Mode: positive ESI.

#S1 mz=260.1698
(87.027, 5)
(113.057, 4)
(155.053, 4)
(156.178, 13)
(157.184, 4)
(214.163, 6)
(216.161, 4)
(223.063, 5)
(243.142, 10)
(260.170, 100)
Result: Best ion formula, uncertain: C13H26NO2S+. This scan alone may not settle the call. Observed at 175 s.

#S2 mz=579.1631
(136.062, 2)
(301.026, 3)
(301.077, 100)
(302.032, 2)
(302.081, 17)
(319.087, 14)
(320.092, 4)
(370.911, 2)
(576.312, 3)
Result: Best ion formula, uncertain: C36H30NaO2P2+. Observed at 174 s.

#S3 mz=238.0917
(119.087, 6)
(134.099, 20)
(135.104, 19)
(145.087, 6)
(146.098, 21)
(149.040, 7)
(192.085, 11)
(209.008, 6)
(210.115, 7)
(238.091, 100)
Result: Candidate ion formulas, none certain: C12H16NO2S+ 0.61. If right, neutral C12H15NO2S, [M+H]+. Assuming C12H16NO2S+: fragments: 192.085 C11H14NS+, 146.098 C10H12N+, 119.087 C9H11+. Observed at 134 s.

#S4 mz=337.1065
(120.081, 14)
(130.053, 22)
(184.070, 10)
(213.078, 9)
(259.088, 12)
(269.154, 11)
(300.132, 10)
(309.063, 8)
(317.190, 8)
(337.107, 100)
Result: Fragments with one fitting formula: 120.081 C8H10N+. Observed at 123 s.

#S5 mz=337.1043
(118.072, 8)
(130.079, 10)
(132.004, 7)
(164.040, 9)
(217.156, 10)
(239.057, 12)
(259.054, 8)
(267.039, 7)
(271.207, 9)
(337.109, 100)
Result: Best ion formula, uncertain: C18H18NaO5+. Another ion of the same compound would help confirm this. Observed at 151 s.

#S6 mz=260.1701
(81.070, 4) C6H9+ loss of C7H17NO2S
(88.042, 4)
(95.086, 4) C7H11+ loss of C6H15NO2S
(137.128, 3)
(156.177, 13) C10H22N+ loss of C3H4O2S
(171.124, 3)
(176.006, 3)
(214.163, 13) C12H24NS+ loss of CH2O2
(243.143, 17) C13H23O2S+ loss of NH3
(260.170, 100) C13H26NO2S+ (precursor)
Result: Best ion formula, uncertain: C13H26NO2S+. This scan alone may not settle the call. Observed at 172 s.

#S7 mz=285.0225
(92.049, 7) C6H6N+ loss of C4H4ClN3O2S
(108.045, 15) C6H6NO+ loss of C4H4ClN3OS
(130.017, 4)
(156.013, 100) C6H6NO2S+ loss of C4H4ClN3
(157.015, 5)
(158.007, 3)
(285.022, 97) C10H10ClN4O2S+ (precursor)
Result: Tentatively Sulfachloropyridazine, Nc1ccc(S(=O)(=O)Nc2ccc(Cl)nn2)cc1 (C10H9ClN4O2S, [M+H]+). Observed at 128 s.
Structure candidates for C10H9ClN4O2S [M+H]+, most likely first: 65% Sulfachloropyridazine, Nc1ccc(S(=O)(=O)Nc2ccc(Cl)nn2)cc1; 4% Sulfaclozine, Nc1ccc(S(=O)(=O)Nc2cncc(Cl)n2)cc1; 31% not listed

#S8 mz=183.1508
(85.062, 10)
(113.966, 5)
(136.088, 3)
(156.081, 3)
(156.140, 100) C9H18NO+ loss of HCN
(157.141, 10)
(159.970, 9)
(172.058, 3)
(177.982, 3)
(183.151, 79) C10H19N2O+ (precursor)
Result: C10H19N2O+; most likely C10H18N2O as [M+H]+. No structure assigned. This scan alone may not settle the call. Observed at 142 s.

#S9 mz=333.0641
(137.047, 4) C5H5N4O+ loss of C7H9NaO3S
(149.061, 28) C9H9O2+ loss of C3H5N4NaO2S
(150.066, 8)
(166.943, 4) C4NaO4S+ loss of C8H14N4
(219.934, 4)
(221.035, 3)
(265.000, 3) C7H6N4NaO4S+ loss of C5H8
(268.894, 3)
(331.218, 3)
(333.065, 100) C12H14N4NaO4S+ (precursor)
Result: [M+Na]+ of C12H14N4O4S, probably Sulfadimethoxine, COc1cc(NS(=O)(=O)c2ccc(N)cc2)nc(OC)n1. Class: Benzene and substituted derivatives. Another ion of the same compound would help confirm this. Observed at 145 s.

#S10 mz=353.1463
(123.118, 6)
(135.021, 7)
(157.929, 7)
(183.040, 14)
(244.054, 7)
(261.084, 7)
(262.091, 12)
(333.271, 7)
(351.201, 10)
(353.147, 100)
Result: Best ion formula, uncertain: C25H22P+. Observed at 169 s.

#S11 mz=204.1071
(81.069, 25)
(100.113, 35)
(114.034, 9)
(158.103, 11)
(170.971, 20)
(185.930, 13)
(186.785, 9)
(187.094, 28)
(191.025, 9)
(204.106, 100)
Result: Composition C9H18NO2S+; not identified further. This scan alone may not settle the call. Observed at 126 s.

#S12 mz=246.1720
(85.029, 18) C4H5O2+ loss of C8H19NO2
(165.014, 3)
(166.102, 3)
(175.043, 3)
(184.003, 3)
(187.096, 12) C9H15O4+ loss of C3H9N
(203.052, 3)
(221.113, 3)
(222.007, 3)
(246.170, 100) C12H24NO4+ (precursor)
Result: Best ion formula, uncertain: C12H24NO4+. Observed at 110 s.

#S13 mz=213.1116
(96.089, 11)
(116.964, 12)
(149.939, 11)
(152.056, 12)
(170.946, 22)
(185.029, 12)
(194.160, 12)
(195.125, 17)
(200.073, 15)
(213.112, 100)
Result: Best ion formula, uncertain: C11H17O4+. This scan alone may not settle the call. Some main peaks are unassigned, so the spectrum may be mixed. Observed at 141 s.

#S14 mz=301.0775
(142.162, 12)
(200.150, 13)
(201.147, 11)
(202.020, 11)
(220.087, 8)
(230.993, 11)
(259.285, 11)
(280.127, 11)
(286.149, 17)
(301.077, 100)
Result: Best ion formula, uncertain: C18H15NaOP+. Another ion of the same compound would help confirm this. Observed at 176 s.

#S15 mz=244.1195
(84.044, 21) C4H6NO+ loss of C7H12O4
(138.094, 11)
(145.050, 8) C6H9O4+ loss of C5H9NO
(156.101, 9)
(170.083, 46) C8H12NO3+ loss of C3H6O2
(198.096, 9)
(198.113, 10) C10H16NO3+ loss of CH2O2
(202.108, 36) C9H16NO4+ loss of C2H2O
(227.118, 9)
(244.119, 100) C11H18NO5+ (precursor)
Result: Best ion formula, uncertain: C11H18NO5+. This scan alone may not settle the call. Observed at 127 s.

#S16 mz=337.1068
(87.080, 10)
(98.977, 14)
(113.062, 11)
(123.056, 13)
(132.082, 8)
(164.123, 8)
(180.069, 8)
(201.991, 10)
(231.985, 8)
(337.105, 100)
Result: Best ion formula, uncertain: C18H18NaO5+. Another ion of the same compound would help confirm this. Observed at 148 s.

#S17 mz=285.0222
(92.050, 12) C6H6N+ loss of C4H4ClN3O2S
(108.045, 11) C6H6NO+ loss of C4H4ClN3OS
(130.018, 3)
(156.013, 100) C6H6NO2S+ loss of C4H4ClN3
(157.016, 6)
(285.022, 92) C10H10ClN4O2S+ (precursor)
Result: Tentatively Sulfachloropyridazine, Nc1ccc(S(=O)(=O)Nc2ccc(Cl)nn2)cc1 (C10H9ClN4O2S, [M+H]+). Observed at 127 s.
Structure candidates for C10H9ClN4O2S [M+H]+, most likely first: 65% Sulfachloropyridazine, Nc1ccc(S(=O)(=O)Nc2ccc(Cl)nn2)cc1; 4% Sulfaclozine, Nc1ccc(S(=O)(=O)Nc2cncc(Cl)n2)cc1; 31% not listed

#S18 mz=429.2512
(153.055, 15) C8H9O3+
(181.052, 18) C9H9O4+
(191.106, 14)
(209.119, 62) C12H17O3+
(237.114, 100) C13H17O4+ loss of C9H20O4
(238.115, 21)
(293.177, 73) C17H25O4+ loss of C5H12O4
(355.173, 24)
(411.236, 56) C22H35O7+ loss of H2O
(429.249, 25) C22H37O8+ (precursor)
Result: C22H37O8+; most likely C22H36O8 as [M+H]+. No structure assigned. Observed at 171 s.

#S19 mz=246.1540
(76.020, 2)
(81.071, 2) C6H9+ loss of C6H15NO2S
(105.001, 1) C3H5O2S+ loss of C9H19N
(116.053, 2) C5H10NS+ loss of C7H14O2
(142.160, 16) C9H20N+ loss of C3H4O2S
(166.162, 2)
(200.148, 6) C11H22NS+ loss of CH2O2
(229.127, 18) C12H21O2S+ loss of NH3
(230.132, 2)
(246.154, 100) C12H24NO2S+ (precursor)
Result: Tentatively 2-octyl-1,3-thiazolidine-4-carboxylic acid, CCCCCCCCC1NC(C(=O)O)CS1 (C12H23NO2S, [M+H]+). Observed at 162 s.
Structure candidates for C12H23NO2S [M+H]+, most likely first: 53% 2-octyl-1,3-thiazolidine-4-carboxylic acid, CCCCCCCCC1NC(C(=O)O)CS1; 47% not listed

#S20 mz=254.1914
(133.065, 2)
(179.046, 1)
(208.109, 2)
(210.127, 2) C15H16N+ loss of C3H8
(223.094, 2)
(224.145, 20) C16H18N+ loss of C2H6
(225.147, 3)
(226.162, 2) C16H20N+ loss of C2H4
(239.055, 1)
(254.192, 100) C18H24N+ (precursor)
Result: Best ion formula, uncertain: C18H24N+. This scan alone may not settle the call. Observed at 154 s.

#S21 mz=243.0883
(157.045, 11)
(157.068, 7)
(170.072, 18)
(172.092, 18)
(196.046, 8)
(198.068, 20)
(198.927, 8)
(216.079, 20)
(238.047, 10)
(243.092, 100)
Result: Mass differences fit HCN to 216.079, CH3NO to 198.068. Observed at 133 s.

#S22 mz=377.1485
(86.097, 6) C5H12N+
(120.083, 6)
(162.028, 5)
(172.088, 8) C10H10N3+
(216.076, 5)
(243.086, 20)
(244.098, 5) C14H14NO3+ loss of C3H7N3O3
(259.099, 5)
(375.234, 5)
(377.148, 100) C17H21N4O6+ (precursor)
Result: Tentatively Riboflavin, Cc1cc2nc3c(=O)[nH]c(=O)nc-3n(CC(O)C(O)C(O)CO)c2cc1C (C17H20N4O6, [M+H]+). Observed at 114 s.
Structure candidates for C17H20N4O6 [M+H]+, most likely first: 56% Riboflavin, Cc1cc2nc3c(=O)[nH]c(=O)nc-3n(CC(O)C(O)C(O)CO)c2cc1C; 8% Cc1ccc2c(nc3c(=O)[nH]c(=O)nc-3n2CC(O)C(O)C(O)CO)c1C; 36% not listed

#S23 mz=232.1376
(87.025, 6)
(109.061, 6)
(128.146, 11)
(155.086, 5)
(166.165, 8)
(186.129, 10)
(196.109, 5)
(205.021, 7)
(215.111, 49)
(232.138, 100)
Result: Candidate ion formulas, none certain: C11H22NO2S+ 0.08. Mass differences fit NH3 to 215.111. Fragments with one fitting formula: 128.146 C8H18N+. Observed at 149 s.

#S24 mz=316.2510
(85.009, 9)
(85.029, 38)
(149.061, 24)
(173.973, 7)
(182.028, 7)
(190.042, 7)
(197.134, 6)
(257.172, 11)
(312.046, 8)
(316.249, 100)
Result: Best ion formula, uncertain: C17H34NO4+. This scan alone may not settle the call. Observed at 166 s.

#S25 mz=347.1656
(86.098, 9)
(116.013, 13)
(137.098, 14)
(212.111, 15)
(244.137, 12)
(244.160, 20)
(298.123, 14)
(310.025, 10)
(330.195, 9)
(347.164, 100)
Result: Fragments with one fitting formula: 86.098 C5H12N+. Observed at 146 s.

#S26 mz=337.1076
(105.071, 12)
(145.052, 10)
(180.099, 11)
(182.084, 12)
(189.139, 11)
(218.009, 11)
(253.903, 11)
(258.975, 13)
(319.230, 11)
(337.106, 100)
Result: Best ion formula, uncertain: C18H18NaO5+. Another ion of the same compound would help confirm this. Observed at 153 s.

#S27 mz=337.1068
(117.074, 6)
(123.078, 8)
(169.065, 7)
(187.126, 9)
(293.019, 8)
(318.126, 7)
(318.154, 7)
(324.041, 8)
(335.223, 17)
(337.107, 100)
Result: Best ion formula, uncertain: C18H18NaO5+. Another ion of the same compound would help confirm this. Observed at 147 s.

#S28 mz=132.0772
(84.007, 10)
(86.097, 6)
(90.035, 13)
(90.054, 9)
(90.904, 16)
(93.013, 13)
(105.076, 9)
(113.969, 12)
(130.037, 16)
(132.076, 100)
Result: Best ion formula, uncertain: C4H10N3O2+. This scan alone may not settle the call. Observed at 140 s.

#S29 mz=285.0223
(86.095, 3)
(92.050, 17) C6H6N+ loss of C4H4ClN3O2S
(108.044, 16)
(110.057, 5)
(130.017, 5) C4H5ClN3+ loss of C6H5NO2S
(150.975, 3)
(156.012, 100) C6H6NO2S+ loss of C4H4ClN3
(157.014, 14)
(158.009, 6)
(285.021, 91) C10H10ClN4O2S+ (precursor)
Result: Tentatively Sulfachloropyridazine, Nc1ccc(S(=O)(=O)Nc2ccc(Cl)nn2)cc1 (C10H9ClN4O2S, [M+H]+). Observed at 129 s.
Structure candidates for C10H9ClN4O2S [M+H]+, most likely first: 64% Sulfachloropyridazine, Nc1ccc(S(=O)(=O)Nc2ccc(Cl)nn2)cc1; 4% Sulfaclozine, Nc1ccc(S(=O)(=O)Nc2cncc(Cl)n2)cc1; 32% not listed

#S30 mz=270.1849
(155.140, 6)
(161.122, 9)
(176.116, 11)
(176.145, 100) C12H18N+ loss of C6H6O
(177.098, 6)
(177.149, 18)
(203.106, 6)
(245.141, 7)
(246.992, 7)
(270.188, 22) C18H24NO+ (precursor)
Result: C18H24NO+; most likely C18H23NO as [M+H]+. No structure assigned. This scan alone may not settle the call. Observed at 168 s.

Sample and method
Organism: Mus musculus
Mass spectrometer: maXis
Material: brain
Treatment: saline, Streptococcus
Title: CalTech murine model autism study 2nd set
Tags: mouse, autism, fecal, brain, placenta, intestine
